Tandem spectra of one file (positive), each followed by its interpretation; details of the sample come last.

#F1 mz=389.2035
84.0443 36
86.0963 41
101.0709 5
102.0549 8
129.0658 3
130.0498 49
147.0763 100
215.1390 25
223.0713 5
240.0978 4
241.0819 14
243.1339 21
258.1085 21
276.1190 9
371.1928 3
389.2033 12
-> [M+H]+ of C16H28N4O7; a weak lead is Leu-Glu-Gln, CC(C)CC(N)C(=O)NC(CCC(=O)O)C(=O)NC(CCC(N)=O)C(=O)O or something close to it. Confidence 0.50. Observed at 1.5 min.
Ranked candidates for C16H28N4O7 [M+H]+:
  Leu-Glu-Gln, CC(C)CC(N)C(=O)NC(CCC(=O)O)C(=O)NC(CCC(N)=O)C(=O)O (9%)
  Ile-Glu-Gln, CCC(C)C(N)C(=O)NC(CCC(=O)O)C(=O)NC(CCC(N)=O)C(=O)O (6%)
  other (85%)
Peaks:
  389.2033 C16H29N4O7+ (precursor)
  276.1190 C10H18N3O6+
  258.1085 C10H16N3O5+
  243.1339 C11H19N2O4+
  241.0819 C10H13N2O5+
  240.0978 C10H14N3O4+
  215.1390 C10H19N2O3+
  147.0763 C5H11N2O3+
  130.0498 C5H8NO3+
  102.0549 C4H8NO2+
  101.0709 C4H9N2O+
  86.0963 C5H12N+
  84.0443 C4H6NO+

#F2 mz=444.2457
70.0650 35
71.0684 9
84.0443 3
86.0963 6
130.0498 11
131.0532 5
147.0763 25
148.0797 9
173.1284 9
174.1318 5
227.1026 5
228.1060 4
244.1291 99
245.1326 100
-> Likely formula C19H33N5O7 ([M+H]+, ion C19H34N5O7+). Confidence 0.99. Observed at 2.7 min.
Ranked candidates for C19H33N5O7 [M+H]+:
  CCC(C)C(NC(=O)C(N)CO)C(=O)N1CCCC1C(=O)NC(CCC(N)=O)C(=O)O (in silico) (7%)
  CC(C)CC(NC(=O)C(N)CO)C(=O)N1CCCC1C(=O)NC(CCC(N)=O)C(=O)O (in silico) (6%)
  other (87%)
Peaks:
  244.1291 C10H18N3O4+
  227.1026 C10H15N2O4+
  173.1284 C8H17N2O2+
  147.0763 C5H11N2O3+
  130.0498 C5H8NO3+
  86.0963 C5H12N+
  70.0650 C4H8N+

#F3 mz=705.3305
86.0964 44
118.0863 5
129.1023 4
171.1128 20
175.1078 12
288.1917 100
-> By mass alone: 171.1128 C8H15N2O2+, 118.0863 C5H12NO2+, 86.0964 C5H12N+. Commonly read as 86.0964 (leucine or isoleucine immonium), though other structures fit. Candidate ion formulas, none certain: C29H49N6O14+ 0.09. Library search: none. Observed at 3.8 min.

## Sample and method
Sample origin: Escherichia coli
Acquired on: Orbitrap Fusion Lumos
Study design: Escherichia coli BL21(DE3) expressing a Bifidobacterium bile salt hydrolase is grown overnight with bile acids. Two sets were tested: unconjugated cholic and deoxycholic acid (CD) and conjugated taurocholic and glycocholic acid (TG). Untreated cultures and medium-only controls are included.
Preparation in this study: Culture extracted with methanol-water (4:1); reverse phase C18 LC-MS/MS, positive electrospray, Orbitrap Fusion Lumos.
Sample metadata: method: C18 reverse phase, positive ESI, Orbitrap Fusion Lumos; strain: BL21(DE3); extract: methanol-water (4:1); genotype: expressing Bifidobacterium bile salt hydrolase; material: bacterial culture; bile acid set: conjugated (TG); treatment: taurocholic acid and glycocholic acid
Project: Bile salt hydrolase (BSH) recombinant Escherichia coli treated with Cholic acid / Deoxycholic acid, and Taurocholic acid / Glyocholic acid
